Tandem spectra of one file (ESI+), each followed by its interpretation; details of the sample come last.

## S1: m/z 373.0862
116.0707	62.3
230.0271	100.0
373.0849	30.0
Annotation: Low-mass fragments fit 116.0707 C5H10NO2+. Formula candidates: C18H17N2O5S+, score 0.22. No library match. RT 3.4 min.

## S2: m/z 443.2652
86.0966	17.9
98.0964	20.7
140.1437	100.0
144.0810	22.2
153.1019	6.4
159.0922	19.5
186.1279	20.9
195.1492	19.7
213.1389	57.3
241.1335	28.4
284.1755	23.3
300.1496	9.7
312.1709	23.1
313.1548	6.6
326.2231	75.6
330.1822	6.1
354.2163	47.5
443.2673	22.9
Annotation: Ion C24H35N4O4+, likely [M+H]+ of C24H34N4O4; structure open. Estimated probability 0.72. RT 3.4 min.
Assigned peaks: m/z 86.0966 C5H12N+ | m/z 98.0964 C6H12N+ | m/z 140.1437 C9H18N+ | m/z 144.0810 C10H10N+ | m/z 153.1019 C8H13N2O+ | m/z 159.0922 C10H11N2+ | m/z 186.1279 C13H16N+ | m/z 195.1492 C11H19N2O+ | m/z 213.1389 C14H17N2+ | m/z 241.1335 C15H17N2O+ | m/z 284.1755 C17H22N3O+ loss of C7H13NO3 | m/z 312.1709 C18H22N3O2+ loss of C6H13NO2 | m/z 313.1548 C18H21N2O3+ loss of C6H14N2O | m/z 326.2231 C20H28N3O+ loss of C4H7NO3 | m/z 330.1822 C18H24N3O3+ loss of C6H11NO | m/z 354.2163 C21H28N3O2+ loss of C3H7NO2 | m/z 443.2673 C24H35N4O4+ (precursor)

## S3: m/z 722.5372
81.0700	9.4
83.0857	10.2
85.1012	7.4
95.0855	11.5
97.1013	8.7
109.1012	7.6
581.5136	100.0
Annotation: Ion formula probably C38H77NO9P+. Estimated probability 0.65. RT 3.4 min.
Assigned peaks: m/z 81.0700 C6H9+ | m/z 83.0857 C6H11+ | m/z 85.1012 C6H13+ | m/z 95.0855 C7H11+ | m/z 97.1013 C7H13+ | m/z 109.1012 C8H13+ | m/z 581.5136 C36H69O5+ loss of C2H8NO4P

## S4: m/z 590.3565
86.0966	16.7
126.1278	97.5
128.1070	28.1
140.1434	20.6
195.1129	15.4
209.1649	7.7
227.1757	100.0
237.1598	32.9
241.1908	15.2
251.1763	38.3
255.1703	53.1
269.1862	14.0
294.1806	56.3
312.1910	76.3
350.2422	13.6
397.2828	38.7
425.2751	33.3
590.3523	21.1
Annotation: Low-mass fragments fit 140.1434 C9H18N+, 126.1278 C8H16N+, 86.0966 C5H12N+. Often a marker: 86.0966 (leucine or isoleucine immonium); isomers are possible. No formula scored well. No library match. RT 3.4 min.

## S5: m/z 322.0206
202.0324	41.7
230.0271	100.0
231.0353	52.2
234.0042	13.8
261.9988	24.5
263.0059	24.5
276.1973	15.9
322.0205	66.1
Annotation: Ion formula probably C14H12NO4S2+. Estimated probability 0.90. RT 3.4 min.
Assigned peaks: m/z 202.0324 C11H8NOS+ loss of C3H4O3S | m/z 230.0271 C12H8NO2S+ loss of C2H4O2S | m/z 231.0353 C12H9NO2S+• | m/z 234.0042 C11H8NOS2+ loss of C3H4O3 | m/z 261.9988 C12H8NO2S2+ loss of C2H4O2 | m/z 263.0059 C12H9NO2S2+• | m/z 322.0205 C14H12NO4S2+ (precursor)
Chance of each structure for C14H11NO4S2 [M+H]+: O=C(O)CSc1c2c(c3ccccc3c1O)NC(=O)CS2 0.36 | O=C1OC(c2cccc([N+](=O)[O-])c2)C=CC1=C1SCCS1 0.10 | O=C1OC(c2ccc([N+](=O)[O-])cc2)C=CC1=C1SCCS1 0.05 | something else 0.49

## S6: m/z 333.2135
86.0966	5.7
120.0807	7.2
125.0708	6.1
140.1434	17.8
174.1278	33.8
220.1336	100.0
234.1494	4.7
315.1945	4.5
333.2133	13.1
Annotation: Formula candidates: C14H29N4O5+, score 0.69. If right, neutral C14H28N4O5, [M+H]+. Under C14H29N4O5+: peaks explained: 220.1336 C13H18NO2+, 174.1278 C12H16N+, 140.1434 C9H18N+, 125.0708 C6H9N2O+, 120.0807 C8H10N+, 86.0966 C5H12N+. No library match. RT 3.4 min.

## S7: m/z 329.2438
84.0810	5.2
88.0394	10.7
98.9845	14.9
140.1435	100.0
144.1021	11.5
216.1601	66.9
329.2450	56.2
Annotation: Composition C17H33N2O4+; not identified further. This scan alone may not settle the call. Estimated probability 0.92. RT 3.4 min.
Assigned peaks: m/z 84.0810 C5H10N+ | m/z 88.0394 C3H6NO2+ | m/z 140.1435 C9H18N+ loss of C8H15NO4 | m/z 144.1021 C7H14NO2+ loss of C10H19NO2 | m/z 216.1601 C11H22NO3+ loss of C6H11NO | m/z 329.2450 C17H33N2O4+ (precursor)

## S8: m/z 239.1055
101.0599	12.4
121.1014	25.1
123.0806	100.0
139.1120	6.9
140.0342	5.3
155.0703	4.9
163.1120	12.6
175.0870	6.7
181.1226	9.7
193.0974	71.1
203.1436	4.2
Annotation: Composition C16H15O2+; not identified further. This scan alone may not settle the call. Estimated probability 0.91. RT 3.4 min.
Assigned peaks: m/z 101.0599 C5H9O2+ loss of C11H6 | m/z 123.0806 C8H11O+ loss of C8H4O
Chance of each structure for C16H14O2 [M+H]+: CC1=CC(=CC=C2C=CC(=O)C(C)=C2)C=CC1=O 0.17 | CC1=C(C)C(=O)C2=C(C#CCCCCC#C2)C1=O 0.08 | 3,6,9-trimethyl-4H-phenalene-1,2-dione, CC1=CCC2=C(C)C(=O)C(=O)c3c(C)ccc1c32 0.06 | 7-hydroxy-9,9-dimethylanthracen-2-one, CC1(C)C2=CC(=O)C=CC2=Cc2ccc(O)cc21 0.03 | something else 0.66

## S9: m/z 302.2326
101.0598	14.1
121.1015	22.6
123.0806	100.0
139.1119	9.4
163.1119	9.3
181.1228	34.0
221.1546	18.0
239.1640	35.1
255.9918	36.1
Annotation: Ion C16H32NO4+, likely [M+NH4]+ of C16H28O4; structure open. Estimated probability 0.73. RT 3.4 min.
Assigned peaks: m/z 101.0598 C5H9O2+ | m/z 121.1015 C9H13+ loss of C7H19NO4 | m/z 123.0806 C8H11O+ loss of C8H21NO3 | m/z 139.1119 C9H15O+ loss of C7H17NO3 | m/z 163.1119 C11H15O+ loss of C5H17NO3 | m/z 221.1546 C14H21O2+ loss of C2H11NO2 | m/z 239.1640 C14H23O3+ loss of C2H9NO

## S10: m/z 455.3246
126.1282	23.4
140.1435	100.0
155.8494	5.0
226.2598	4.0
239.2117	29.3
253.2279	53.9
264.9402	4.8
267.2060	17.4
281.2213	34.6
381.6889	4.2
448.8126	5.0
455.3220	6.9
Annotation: Low-mass fragments fit 140.1435 C9H18N+, 126.1282 C8H16N+. No formula scored well. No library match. RT 3.4 min.

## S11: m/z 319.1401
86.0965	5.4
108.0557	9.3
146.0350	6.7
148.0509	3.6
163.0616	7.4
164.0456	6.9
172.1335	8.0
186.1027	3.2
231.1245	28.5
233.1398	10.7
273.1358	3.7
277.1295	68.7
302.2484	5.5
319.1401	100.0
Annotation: Ion C15H19N4O4+, likely [M+H]+ of C15H18N4O4; structure open. Estimated probability 0.84. RT 3.5 min.
Assigned peaks: m/z 86.0965 C5H12N+ | m/z 108.0557 C5H6N3+ | m/z 146.0350 C7H4N3O+ loss of C8H15NO3 | m/z 148.0509 C7H6N3O+ loss of C8H13NO3 | m/z 163.0616 C7H7N4O+ loss of C8H12O3 | m/z 164.0456 C7H6N3O2+ loss of C8H13NO2 | m/z 186.1027 C11H12N3+ loss of C4H7NO4 | m/z 231.1245 C12H15N4O+ loss of C3H4O3 | m/z 233.1398 C12H17N4O+ loss of C3H2O3 | m/z 273.1358 C14H17N4O2+ loss of CH2O2 | m/z 277.1295 C13H17N4O3+ loss of C2H2O | m/z 319.1401 C15H19N4O4+ (precursor)

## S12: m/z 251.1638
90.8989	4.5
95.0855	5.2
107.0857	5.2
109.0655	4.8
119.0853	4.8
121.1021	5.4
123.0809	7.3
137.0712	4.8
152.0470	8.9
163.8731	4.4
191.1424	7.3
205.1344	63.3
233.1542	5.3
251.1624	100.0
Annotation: Neutral losses: C2H4O2 to 191.1424. Low-mass fragments fit 123.0809 C8H11O+, 119.0853 C9H11+, 109.0655 C7H9O+, 107.0857 C8H11+, 95.0855 C7H11+. No formula scored well. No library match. RT 3.5 min.

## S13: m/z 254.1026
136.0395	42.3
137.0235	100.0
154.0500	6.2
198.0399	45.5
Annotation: Ion C12H16NO5+, likely [M+H]+ of C12H15NO5; structure open. Estimated probability 0.82. RT 3.5 min.
Assigned peaks: m/z 136.0395 C7H6NO2+ loss of C5H10O3 | m/z 137.0235 C7H5O3+ loss of C5H11NO2 | m/z 154.0500 C7H8NO3+ loss of C5H8O2 | m/z 198.0399 C8H8NO5+ loss of C4H8

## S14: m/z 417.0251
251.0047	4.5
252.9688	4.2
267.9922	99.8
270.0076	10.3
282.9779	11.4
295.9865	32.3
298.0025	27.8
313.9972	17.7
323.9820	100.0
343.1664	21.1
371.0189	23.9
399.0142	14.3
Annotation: Neutral losses: H2O to 399.0142, CH2O2 to 371.0189. Formula candidates: C14H13N2O11S+, score 0.12. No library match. RT 3.5 min.

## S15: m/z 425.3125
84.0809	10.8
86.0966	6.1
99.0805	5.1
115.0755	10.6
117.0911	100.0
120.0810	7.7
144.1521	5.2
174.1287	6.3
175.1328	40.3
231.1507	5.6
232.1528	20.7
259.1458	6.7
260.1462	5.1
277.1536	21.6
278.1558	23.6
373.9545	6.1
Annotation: Low-mass fragments fit 174.1287 C12H16N+, 120.0810 C8H10N+, 117.0911 C6H13O2+, 115.0755 C6H11O2+, 99.0805 C6H11O+, 86.0966 C5H12N+, 84.0809 C5H10N+. Formula candidates: C22H41N4O4+, score 0.17. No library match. RT 3.6 min.

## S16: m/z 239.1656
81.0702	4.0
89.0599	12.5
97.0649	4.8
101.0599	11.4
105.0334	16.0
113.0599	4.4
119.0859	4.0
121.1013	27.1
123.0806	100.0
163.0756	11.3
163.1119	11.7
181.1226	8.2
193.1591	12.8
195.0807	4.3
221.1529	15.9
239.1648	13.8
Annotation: Ion C14H23O3+, likely [M+H]+ of C14H22O3; structure open. Estimated probability 0.90. RT 3.6 min.
Assigned peaks: m/z 81.0702 C6H9+ loss of C8H14O3 | m/z 97.0649 C6H9O+ loss of C8H14O2 | m/z 101.0599 C5H9O2+ loss of C9H14O | m/z 105.0334 C7H5O+ loss of C7H18O2 | m/z 113.0599 C6H9O2+ loss of C8H14O | m/z 119.0859 C9H11+ loss of C5H12O3 | m/z 121.1013 C9H13+ loss of C5H10O3 | m/z 123.0806 C8H11O+ loss of C6H12O2 | m/z 163.1119 C11H15O+ loss of C3H8O2 | m/z 181.1226 C11H17O2+ loss of C3H6O | m/z 193.1591 C13H21O+ loss of CH2O2 | m/z 221.1529 C14H21O2+ loss of H2O | m/z 239.1648 C14H23O3+ (precursor)

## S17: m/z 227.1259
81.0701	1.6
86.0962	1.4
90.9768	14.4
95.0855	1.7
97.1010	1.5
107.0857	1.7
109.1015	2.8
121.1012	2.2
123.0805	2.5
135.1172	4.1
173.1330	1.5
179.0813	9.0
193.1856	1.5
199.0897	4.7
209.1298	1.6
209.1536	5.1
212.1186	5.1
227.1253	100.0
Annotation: Low-mass fragments fit 123.0805 C8H11O+, 121.1012 C9H13+, 97.1010 C7H13+, 95.0855 C7H11+, 86.0962 C5H12N+. No formula scored well. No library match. RT 3.6 min.

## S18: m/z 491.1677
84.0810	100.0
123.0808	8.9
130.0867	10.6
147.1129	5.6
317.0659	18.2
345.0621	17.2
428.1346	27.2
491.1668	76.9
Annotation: [2M+H]+ of C12H11N3O3; best candidate, uncertain: Dipyrimicin B, COc1cc(C(N)=O)nc(-c2ccccn2)c1O. This ion alone may not settle the call. Estimated probability 0.52. RT 3.6 min.
Assigned peaks: m/z 84.0810 C5H10N+ | m/z 123.0808 C8H11O+ | m/z 130.0867 C6H12NO2+ | m/z 317.0659 C17H9N4O3+ loss of C7H14N2O3 | m/z 428.1346 C23H18N5O4+ loss of CH5NO2 | m/z 491.1668 C24H23N6O6+ (precursor)

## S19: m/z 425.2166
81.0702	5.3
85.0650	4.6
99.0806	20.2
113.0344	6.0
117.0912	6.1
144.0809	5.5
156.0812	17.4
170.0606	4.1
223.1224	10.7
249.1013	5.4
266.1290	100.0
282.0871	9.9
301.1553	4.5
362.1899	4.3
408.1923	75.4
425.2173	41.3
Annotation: Ion formula probably C23H29N4O4+. Estimated probability 0.82. RT 3.7 min.
Assigned peaks: m/z 81.0702 C6H9+ | m/z 85.0650 C5H9O+ | m/z 99.0806 C6H11O+ | m/z 113.0344 C4H5N2O2+ | m/z 117.0912 C6H13O2+ | m/z 144.0809 C10H10N+ | m/z 156.0812 C11H10N+ | m/z 170.0606 C11H8NO+ | m/z 223.1224 C15H15N2+ | m/z 249.1013 C16H13N2O+ loss of C7H16N2O3 | m/z 266.1290 C16H16N3O+ loss of C7H13NO3 | m/z 282.0871 C15H12N3O3+ loss of C8H17NO | m/z 301.1553 C17H21N2O3+ loss of C6H8N2O | m/z 408.1923 C23H26N3O4+ loss of NH3 | m/z 425.2173 C23H29N4O4+ (precursor)

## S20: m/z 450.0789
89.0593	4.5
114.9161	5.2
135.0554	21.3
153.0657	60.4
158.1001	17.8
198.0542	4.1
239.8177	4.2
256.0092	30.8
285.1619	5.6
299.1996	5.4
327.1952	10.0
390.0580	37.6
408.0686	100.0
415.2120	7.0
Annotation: Neutral losses: C2H2O to 408.0686, C2H4O2 to 390.0580. Formula candidates: C19H20N3O6S2+, score 0.56; C18H16N3O11+, score 0.37. If right, neutral C19H19N3O6S2, [M+H]+. Under C19H20N3O6S2+: main product ions: 408.0686 C17H18N3O5S2+, 390.0580 C17H16N3O4S2+, 153.0657 C7H9N2O2+, 135.0554 C7H7N2O+, 89.0593 C4H9O2+. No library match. RT 3.7 min.

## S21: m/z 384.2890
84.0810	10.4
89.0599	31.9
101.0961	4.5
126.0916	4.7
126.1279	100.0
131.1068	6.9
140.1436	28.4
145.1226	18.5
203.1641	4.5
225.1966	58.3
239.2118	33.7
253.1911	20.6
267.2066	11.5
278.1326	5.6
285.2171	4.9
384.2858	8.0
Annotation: Low-mass fragments fit 145.1226 C8H17O2+, 140.1436 C9H18N+, 131.1068 C7H15O2+, 126.1279 C8H16N+, 89.0599 C4H9O2+, 84.0810 C5H10N+. Often a marker: 89.0599 (polyethylene glycol unit); isomers are possible. No formula scored well. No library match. RT 3.7 min.

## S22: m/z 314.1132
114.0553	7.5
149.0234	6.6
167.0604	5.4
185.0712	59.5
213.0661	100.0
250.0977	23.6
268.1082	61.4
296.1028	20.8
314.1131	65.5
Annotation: [M+H]+ of C16H15N3O4; best candidate, uncertain: CC(O)C(NC(=O)c1cc2c(cn1)[nH]c1ccccc12)C(=O)O. Estimated probability 0.65. RT 3.7 min.
Assigned peaks: m/z 114.0553 C5H8NO2+ | m/z 149.0234 C8H5O3+ loss of C8H11N3O | m/z 167.0604 C11H7N2+ loss of C5H9NO4 | m/z 185.0712 C11H9N2O+ loss of C5H7NO3 | m/z 213.0661 C12H9N2O2+ loss of C4H7NO2 | m/z 250.0977 C15H12N3O+ loss of CH2O2 + H2O | m/z 268.1082 C15H14N3O2+ loss of CH2O2 | m/z 296.1028 C16H14N3O3+ loss of H2O | m/z 314.1131 C16H16N3O4+ (precursor)
Chance of each structure for C16H15N3O4 [M+H]+: CC(O)C(NC(=O)c1cc2c(cn1)[nH]c1ccccc12)C(=O)O 0.65 | something else 0.35

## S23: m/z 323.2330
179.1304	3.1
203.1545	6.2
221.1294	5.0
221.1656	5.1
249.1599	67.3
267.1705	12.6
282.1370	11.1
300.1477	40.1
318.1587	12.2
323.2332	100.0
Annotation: Ion formula probably C18H31N2O3+. Estimated probability 0.64. RT 3.7 min.
Assigned peaks: m/z 203.1545 C13H19N2+ loss of C5H12O3 | m/z 221.1294 C12H17N2O2+ loss of C6H14O | m/z 221.1656 C13H21N2O+ loss of C5H10O2 | m/z 249.1599 C14H21N2O2+ loss of C4H10O | m/z 267.1705 C14H23N2O3+ loss of C4H8 | m/z 323.2332 C18H31N2O3+ (precursor)

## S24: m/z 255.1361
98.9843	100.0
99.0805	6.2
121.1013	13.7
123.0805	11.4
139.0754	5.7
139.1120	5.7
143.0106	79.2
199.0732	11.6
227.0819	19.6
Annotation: Ion formula probably C10H24O5P+. Class: Organic phosphoric acids and derivatives. Estimated probability 0.68. RT 3.7 min.
Assigned peaks: m/z 98.9843 H4O4P+ loss of C10H20O | m/z 99.0805 C6H11O+ loss of C4H13O4P | m/z 121.1013 C9H13+ loss of CH11O5P | m/z 123.0805 C8H11O+ loss of C2H13O4P | m/z 139.0754 C8H11O2+ loss of C2H13O3P | m/z 139.1120 C9H15O+ loss of CH9O4P | m/z 143.0106 C2H8O5P+ loss of C8H16 | m/z 199.0732 C6H16O5P+ loss of C4H8

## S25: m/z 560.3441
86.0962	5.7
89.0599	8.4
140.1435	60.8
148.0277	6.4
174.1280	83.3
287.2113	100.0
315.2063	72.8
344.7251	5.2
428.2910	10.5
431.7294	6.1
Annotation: Low-mass fragments fit 174.1280 C12H16N+, 140.1435 C9H18N+, 89.0599 C4H9O2+, 86.0962 C5H12N+. No formula scored well. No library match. RT 3.7 min.

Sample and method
Organism or sample type: Amycolatopsis
Acquired on: Q-Exactive
Study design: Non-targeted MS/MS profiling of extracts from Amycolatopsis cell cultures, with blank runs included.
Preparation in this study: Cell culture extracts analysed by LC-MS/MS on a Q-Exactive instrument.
Material: cell culture extract
Method: Q-Exactive LC-MS/MS
Title: Amycolatopsis Extracts
Keywords: Amycolatopsis, LC-MS/MS, extracts
